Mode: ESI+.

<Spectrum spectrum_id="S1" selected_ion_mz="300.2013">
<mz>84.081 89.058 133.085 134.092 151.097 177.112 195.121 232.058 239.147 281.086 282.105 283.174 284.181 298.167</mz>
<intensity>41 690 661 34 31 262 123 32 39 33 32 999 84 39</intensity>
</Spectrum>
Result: Likely Hexaethylene glycol, OCCOCCOCCOCCOCCOCCO (C12H26O7, [M+NH4]+). Class: Organooxygen compounds. It comes off at 135 s.
Fragment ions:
- 283.174: C12H27O7+
- 195.121: C8H19O5+ (piece *OCCOCCOCCOCCO)
- 133.085: C6H13O3+ (piece *CCOCCOCCO)
- 89.058: C4H9O2+ (piece *CCOCCO)
Chance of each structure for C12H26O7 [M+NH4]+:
- Hexaethylene glycol, OCCOCCOCCOCCOCCOCCO (0.79)
- something else (0.21)

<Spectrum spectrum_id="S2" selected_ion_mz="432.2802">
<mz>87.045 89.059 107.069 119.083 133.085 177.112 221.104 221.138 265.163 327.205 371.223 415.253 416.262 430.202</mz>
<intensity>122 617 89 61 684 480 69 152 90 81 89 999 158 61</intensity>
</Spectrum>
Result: Best ion formula, uncertain: C18H42NO10+. A better scan would help confirm this. It comes off at 142 s.
Fragment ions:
- 177.112: C8H17O4+
- 133.085: C6H13O3+
- 107.069: C4H11O3+
- 89.059: C4H9O2+

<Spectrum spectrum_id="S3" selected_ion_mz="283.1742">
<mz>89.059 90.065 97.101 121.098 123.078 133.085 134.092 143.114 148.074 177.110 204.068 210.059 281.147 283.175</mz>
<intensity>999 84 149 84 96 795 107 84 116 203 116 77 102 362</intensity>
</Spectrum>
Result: Tentatively Hexaethylene glycol, OCCOCCOCCOCCOCCOCCO (C12H26O7, [M+H]+). Class: Organooxygen compounds. It comes off at 133 s.
Fragment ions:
- 283.175: precursor
- 133.085: C6H13O3+
- 97.101: C7H13+
- 89.059: C4H9O2+
Chance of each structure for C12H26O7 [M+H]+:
- Hexaethylene glycol, OCCOCCOCCOCCOCCOCCO (0.58)
- something else (0.42)

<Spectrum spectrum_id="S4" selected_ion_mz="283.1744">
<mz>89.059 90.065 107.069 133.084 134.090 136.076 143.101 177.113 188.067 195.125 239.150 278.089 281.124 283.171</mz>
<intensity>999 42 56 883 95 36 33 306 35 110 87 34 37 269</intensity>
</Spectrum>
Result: Tentatively Hexaethylene glycol, OCCOCCOCCOCCOCCOCCO (C12H26O7, [M+H]+). A better scan would help confirm this. It comes off at 135 s.
Fragment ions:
- 283.171: precursor
- 133.084: C6H13O3+
- 89.059: C4H9O2+
Chance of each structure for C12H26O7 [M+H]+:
- Hexaethylene glycol, OCCOCCOCCOCCOCCOCCO (0.54)
- something else (0.46)

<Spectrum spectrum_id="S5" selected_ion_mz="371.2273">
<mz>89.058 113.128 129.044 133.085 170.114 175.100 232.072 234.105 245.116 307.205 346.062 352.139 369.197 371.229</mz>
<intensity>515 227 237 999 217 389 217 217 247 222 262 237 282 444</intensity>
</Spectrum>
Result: Best ion formula, uncertain: C16H35O9+. Some main peaks are unassigned, so the spectrum may be mixed. It comes off at 127 s.

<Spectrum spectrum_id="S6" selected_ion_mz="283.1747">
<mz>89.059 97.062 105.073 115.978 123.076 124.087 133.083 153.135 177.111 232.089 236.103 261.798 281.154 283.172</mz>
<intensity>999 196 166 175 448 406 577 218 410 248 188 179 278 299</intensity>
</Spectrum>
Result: Tentatively Hexaethylene glycol, OCCOCCOCCOCCOCCOCCO (C12H26O7, [M+H]+). Some main peaks are unassigned, so the spectrum may be mixed. It comes off at 128 s.

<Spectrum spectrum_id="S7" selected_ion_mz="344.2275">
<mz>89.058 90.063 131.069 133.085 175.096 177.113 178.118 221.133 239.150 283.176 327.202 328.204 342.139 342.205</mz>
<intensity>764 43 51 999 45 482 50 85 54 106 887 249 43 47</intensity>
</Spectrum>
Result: Tentatively heptaethylene glycol, OCCOCCOCCOCCOCCOCCOCCO (C14H30O8, [M+NH4]+). A better scan would help confirm this. It comes off at 141 s.
Fragment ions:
- 175.096: C8H15O4+
- 133.085: C6H13O3+
- 131.069: C6H11O3+
- 89.058: C4H9O2+
Chance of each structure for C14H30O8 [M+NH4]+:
- heptaethylene glycol, OCCOCCOCCOCCOCCOCCOCCO (0.54)
- something else (0.46)

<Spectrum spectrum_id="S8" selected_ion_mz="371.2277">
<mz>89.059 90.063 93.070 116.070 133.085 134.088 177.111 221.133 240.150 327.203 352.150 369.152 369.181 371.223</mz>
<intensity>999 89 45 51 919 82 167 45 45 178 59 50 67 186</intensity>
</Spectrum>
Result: Composition C16H35O9+; not identified further. A better scan would help confirm this. It comes off at 143 s.
Fragment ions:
- 371.223: precursor
- 177.111: C8H17O4+
- 133.085: C6H13O3+
- 93.070: C7H9+
- 89.059: C4H9O2+

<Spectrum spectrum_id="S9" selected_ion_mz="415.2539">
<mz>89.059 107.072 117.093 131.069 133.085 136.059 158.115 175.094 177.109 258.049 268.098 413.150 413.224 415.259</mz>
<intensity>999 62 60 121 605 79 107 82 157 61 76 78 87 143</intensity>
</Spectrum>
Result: Likely Nonaethylene glycol, OCCOCCOCCOCCOCCOCCOCCOCCOCCO (C18H38O10, [M+H]+). Class: Organooxygen compounds. It comes off at 136 s.
Fragment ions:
- 133.085: C6H13O3+ (piece *CCOCCOCCO)
- 131.069: C6H11O3+
- 89.059: C4H9O2+ (piece *CCOCCO)
Chance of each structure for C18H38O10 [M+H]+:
- Nonaethylene glycol, OCCOCCOCCOCCOCCOCCOCCOCCOCCO (0.82)
- OCCOCCOCCOCC(COCCO)COCCOCCOCCO (0.04)
- OCCOCCOCCOCCOCCOCC(O)CCC(CO)(CO)CO (0.03)
- something else (0.11)

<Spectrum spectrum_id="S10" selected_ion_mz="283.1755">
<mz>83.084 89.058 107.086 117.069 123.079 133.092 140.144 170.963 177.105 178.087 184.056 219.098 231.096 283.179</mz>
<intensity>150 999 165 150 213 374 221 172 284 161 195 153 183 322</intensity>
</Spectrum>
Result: Composition C12H27O7+; not identified further. A better scan would help confirm this. Some main peaks are unassigned, so the spectrum may be mixed. It comes off at 127 s.

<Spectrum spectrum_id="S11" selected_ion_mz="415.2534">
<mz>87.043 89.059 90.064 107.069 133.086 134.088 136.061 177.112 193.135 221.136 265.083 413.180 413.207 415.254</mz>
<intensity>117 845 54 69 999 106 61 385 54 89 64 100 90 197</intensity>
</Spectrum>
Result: Likely Nonaethylene glycol, OCCOCCOCCOCCOCCOCCOCCOCCOCCO (C18H38O10, [M+H]+). A better scan would help confirm this. It comes off at 137 s.
Fragment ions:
- 415.254: precursor
- 133.086: C6H13O3+ (piece *CCOCCOCCO)
- 89.059: C4H9O2+ (piece *CCOCCO)
- 87.043: C4H7O2+
Chance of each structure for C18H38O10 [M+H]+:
- Nonaethylene glycol, OCCOCCOCCOCCOCCOCCOCCOCCOCCO (0.77)
- OCCOCCOCCOCCOCCOCC(O)CCC(CO)(CO)CO (0.03)
- OCCOCCOCCOCC(COCCO)COCCOCCOCCO (0.03)
- something else (0.17)

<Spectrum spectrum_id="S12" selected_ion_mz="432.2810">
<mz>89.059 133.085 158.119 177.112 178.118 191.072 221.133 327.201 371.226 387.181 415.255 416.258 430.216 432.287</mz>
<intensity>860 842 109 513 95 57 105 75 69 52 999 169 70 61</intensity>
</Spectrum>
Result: Best ion formula, uncertain: C18H42NO10+. A better scan would help confirm this. It comes off at 138 s.

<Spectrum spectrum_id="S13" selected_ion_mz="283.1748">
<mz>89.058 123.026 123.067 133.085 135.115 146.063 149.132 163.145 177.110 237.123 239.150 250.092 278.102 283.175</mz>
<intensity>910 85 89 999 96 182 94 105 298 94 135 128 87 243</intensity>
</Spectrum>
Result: Tentatively Hexaethylene glycol, OCCOCCOCCOCCOCCOCCO (C12H26O7, [M+H]+). It comes off at 133 s.
Fragment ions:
- 283.175: precursor
- 177.110: C8H17O4+
- 149.132: C11H17+
- 135.115: C10H15+
- 133.085: C6H13O3+
- 89.058: C4H9O2+
Chance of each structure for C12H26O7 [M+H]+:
- Hexaethylene glycol, OCCOCCOCCOCCOCCOCCO (0.58)
- something else (0.42)

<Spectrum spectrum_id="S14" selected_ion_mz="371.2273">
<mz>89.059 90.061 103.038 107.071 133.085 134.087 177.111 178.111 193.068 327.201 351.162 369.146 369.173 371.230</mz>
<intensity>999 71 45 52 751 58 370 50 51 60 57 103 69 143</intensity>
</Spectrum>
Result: Composition C16H35O9+; not identified further. A better scan would help confirm this. It comes off at 143 s.
Fragment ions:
- 371.230: precursor
- 327.201: C14H31O8+
- 177.111: C8H17O4+
- 133.085: C6H13O3+
- 107.071: C4H11O3+
- 103.038: C4H7O3+
- 89.059: C4H9O2+

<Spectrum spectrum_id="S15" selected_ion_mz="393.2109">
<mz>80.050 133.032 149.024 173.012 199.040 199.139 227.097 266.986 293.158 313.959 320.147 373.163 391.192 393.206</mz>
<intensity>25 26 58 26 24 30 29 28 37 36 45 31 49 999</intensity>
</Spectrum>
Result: Best ion formula, uncertain: C16H34NaO9+. This ion alone may not settle the call. It comes off at 126 s.

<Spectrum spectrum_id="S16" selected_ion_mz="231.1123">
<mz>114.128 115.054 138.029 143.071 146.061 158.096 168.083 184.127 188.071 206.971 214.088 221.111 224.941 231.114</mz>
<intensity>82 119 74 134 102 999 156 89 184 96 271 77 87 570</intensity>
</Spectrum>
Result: Fragments with one fitting formula: 158.096 C11H12N+, 115.054 C9H7+. Ranked ion formulas (unconfirmed): C13H15N2O2+, score 0.41. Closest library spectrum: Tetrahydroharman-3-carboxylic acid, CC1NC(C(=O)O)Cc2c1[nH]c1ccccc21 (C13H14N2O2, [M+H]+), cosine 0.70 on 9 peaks; too weak to name it. It comes off at 123 s.

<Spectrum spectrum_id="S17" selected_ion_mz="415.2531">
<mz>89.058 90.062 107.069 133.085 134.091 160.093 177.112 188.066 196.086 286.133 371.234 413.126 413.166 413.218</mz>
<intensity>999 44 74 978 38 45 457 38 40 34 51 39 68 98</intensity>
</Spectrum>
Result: Likely Nonaethylene glycol, OCCOCCOCCOCCOCCOCCOCCOCCOCCO (C18H38O10, [M+H]+). A better scan would help confirm this. It comes off at 142 s.
Fragment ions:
- 177.112: C8H17O4+ (piece *CCOCCOCCOCCO)
- 133.085: C6H13O3+ (piece *CCOCCOCCO)
- 107.069: C4H11O3+ (piece *OCCOCCO)
- 89.058: C4H9O2+ (piece *CCOCCO)
Chance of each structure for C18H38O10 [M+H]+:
- Nonaethylene glycol, OCCOCCOCCOCCOCCOCCOCCOCCOCCO (0.76)
- OCCOCCOCCOCC(COCCO)COCCOCCOCCO (0.04)
- something else (0.20)

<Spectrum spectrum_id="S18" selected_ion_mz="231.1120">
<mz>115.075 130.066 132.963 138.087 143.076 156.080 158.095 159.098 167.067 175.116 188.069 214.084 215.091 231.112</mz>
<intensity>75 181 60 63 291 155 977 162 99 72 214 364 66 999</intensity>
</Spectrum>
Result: Tentatively Tetrahydroharman-3-carboxylic acid, CC1NC(C(=O)O)Cc2c1[nH]c1ccccc21 (C13H14N2O2, [M+H]+). Class: Harmala alkaloids. A better scan would help confirm this. It comes off at 124 s.
Fragment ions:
- 231.112: precursor
- 188.069: C11H10NO2+
- 158.095: C11H12N+
- 156.080: C11H10N+
- 115.075: C6H11O2+
Chance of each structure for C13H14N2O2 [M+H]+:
- Tetrahydroharman-3-carboxylic acid, CC1NC(C(=O)O)Cc2c1[nH]c1ccccc21 (0.70)
- something else (0.30)

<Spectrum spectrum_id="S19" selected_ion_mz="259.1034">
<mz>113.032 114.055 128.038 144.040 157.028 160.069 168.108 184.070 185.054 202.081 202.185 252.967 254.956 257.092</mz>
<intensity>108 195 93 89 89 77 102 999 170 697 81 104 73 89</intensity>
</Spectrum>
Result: Losses from the precursor: C2H5NO2 to 184.070. Fragments with one fitting formula: 114.055 C5H8NO2+. It comes off at 119 s.

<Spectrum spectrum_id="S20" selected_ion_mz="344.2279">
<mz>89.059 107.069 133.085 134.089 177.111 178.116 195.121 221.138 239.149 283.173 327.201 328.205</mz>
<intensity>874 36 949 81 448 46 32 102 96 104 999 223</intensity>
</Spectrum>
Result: Tentatively heptaethylene glycol, OCCOCCOCCOCCOCCOCCOCCO (C14H30O8, [M+NH4]+). Class: Organooxygen compounds. It comes off at 142 s.
Fragment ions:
- 327.201: C14H31O8+
- 283.173: C12H27O7+
- 177.111: C8H17O4+
- 133.085: C6H13O3+
- 89.059: C4H9O2+
Chance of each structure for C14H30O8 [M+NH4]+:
- heptaethylene glycol, OCCOCCOCCOCCOCCOCCOCCO (0.55)
- something else (0.45)

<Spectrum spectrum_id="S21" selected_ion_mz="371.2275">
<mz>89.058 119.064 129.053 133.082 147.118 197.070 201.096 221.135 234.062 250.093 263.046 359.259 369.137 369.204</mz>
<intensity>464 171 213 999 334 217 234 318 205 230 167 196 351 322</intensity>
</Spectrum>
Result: Best ion formula, uncertain: C16H35O9+. A better scan would help confirm this. Some main peaks are unassigned, so the spectrum may be mixed. It comes off at 124 s.

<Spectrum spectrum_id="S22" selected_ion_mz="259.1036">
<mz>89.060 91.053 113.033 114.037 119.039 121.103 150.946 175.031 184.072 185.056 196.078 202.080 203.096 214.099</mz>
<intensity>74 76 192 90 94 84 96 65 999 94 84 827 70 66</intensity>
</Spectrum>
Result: Losses from the precursor: C2H5NO2 to 184.072. Fragments with one fitting formula: 113.033 C4H5N2O2+, 91.053 C7H7+. It comes off at 121 s.

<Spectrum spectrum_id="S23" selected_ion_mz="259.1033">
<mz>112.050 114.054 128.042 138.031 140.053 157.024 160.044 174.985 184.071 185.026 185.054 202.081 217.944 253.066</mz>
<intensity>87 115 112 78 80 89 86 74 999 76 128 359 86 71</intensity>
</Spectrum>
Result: Losses from the precursor: C2H5NO2 to 184.071. Fragments with one fitting formula: 114.054 C5H8NO2+. Ranked ion formulas (unconfirmed): C9H15N4O5+, score 0.25. It comes off at 121 s.

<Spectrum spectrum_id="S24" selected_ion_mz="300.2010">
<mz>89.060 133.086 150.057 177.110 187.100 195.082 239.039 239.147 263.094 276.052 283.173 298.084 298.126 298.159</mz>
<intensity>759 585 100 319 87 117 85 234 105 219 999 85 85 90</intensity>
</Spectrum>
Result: Best ion formula, uncertain: C12H30NO7+. It comes off at 134 s.
Fragment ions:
- 283.173: C12H27O7+
- 239.147: C10H23O6+
- 89.060: C4H9O2+
Chance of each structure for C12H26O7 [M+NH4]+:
- Hexaethylene glycol, OCCOCCOCCOCCOCCOCCO (0.35)
- something else (0.65)

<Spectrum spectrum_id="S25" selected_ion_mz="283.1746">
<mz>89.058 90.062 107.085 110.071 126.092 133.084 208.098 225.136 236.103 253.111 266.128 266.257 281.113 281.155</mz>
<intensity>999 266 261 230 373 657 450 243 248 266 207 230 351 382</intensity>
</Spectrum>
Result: Best ion formula, uncertain: C12H27O7+. Some main peaks are unassigned, so the spectrum may be mixed. It comes off at 130 s.

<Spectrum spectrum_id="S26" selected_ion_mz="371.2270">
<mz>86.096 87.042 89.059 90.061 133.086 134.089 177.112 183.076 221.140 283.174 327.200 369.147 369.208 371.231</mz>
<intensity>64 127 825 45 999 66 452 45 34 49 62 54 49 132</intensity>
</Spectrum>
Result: Likely Octaethylene glycol, OCCOCCOCCOCCOCCOCCOCCOCCO (C16H34O9, [M+H]+). Class: Organooxygen compounds. It comes off at 144 s.
Fragment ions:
- 327.200: C14H31O8+
- 283.174: C12H27O7+ (piece *OCCOCCOCCOCCOCCOCCO)
- 177.112: C8H17O4+ (piece *CCOCCOCCOCCO)
- 133.086: C6H13O3+ (piece *CCOCCOCCO)
- 89.059: C4H9O2+ (piece *CCOCCO)
Chance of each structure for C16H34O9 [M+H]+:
- Octaethylene glycol, OCCOCCOCCOCCOCCOCCOCCOCCO (0.88)
- something else (0.12)

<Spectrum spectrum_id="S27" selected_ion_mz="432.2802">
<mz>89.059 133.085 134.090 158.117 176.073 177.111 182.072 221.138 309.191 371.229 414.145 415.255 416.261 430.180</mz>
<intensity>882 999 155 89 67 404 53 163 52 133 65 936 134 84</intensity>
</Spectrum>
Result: Best ion formula, uncertain: C18H42NO10+. A better scan would help confirm this. It comes off at 137 s.
Fragment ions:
- 177.111: C8H17O4+
- 158.117: C8H16NO2+
- 133.085: C6H13O3+
- 89.059: C4H9O2+

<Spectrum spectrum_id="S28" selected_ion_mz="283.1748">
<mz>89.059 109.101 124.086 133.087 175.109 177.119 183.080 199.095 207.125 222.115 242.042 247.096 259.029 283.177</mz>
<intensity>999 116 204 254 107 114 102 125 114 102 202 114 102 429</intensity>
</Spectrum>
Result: Tentatively Hexaethylene glycol, OCCOCCOCCOCCOCCOCCO (C12H26O7, [M+H]+). It comes off at 131 s.

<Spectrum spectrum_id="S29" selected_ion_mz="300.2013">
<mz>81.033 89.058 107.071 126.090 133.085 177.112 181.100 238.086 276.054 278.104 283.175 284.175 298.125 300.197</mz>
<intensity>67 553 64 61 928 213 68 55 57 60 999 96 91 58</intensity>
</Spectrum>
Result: Best ion formula, uncertain: C12H30NO7+. A better scan would help confirm this. It comes off at 135 s.

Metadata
Source: Homo sapiens
Mass spectrometer: maXis
Preparation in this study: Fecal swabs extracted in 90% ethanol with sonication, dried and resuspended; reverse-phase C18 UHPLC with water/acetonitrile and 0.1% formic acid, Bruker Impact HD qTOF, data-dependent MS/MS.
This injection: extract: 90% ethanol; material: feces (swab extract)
Study: AMG 500 09202016
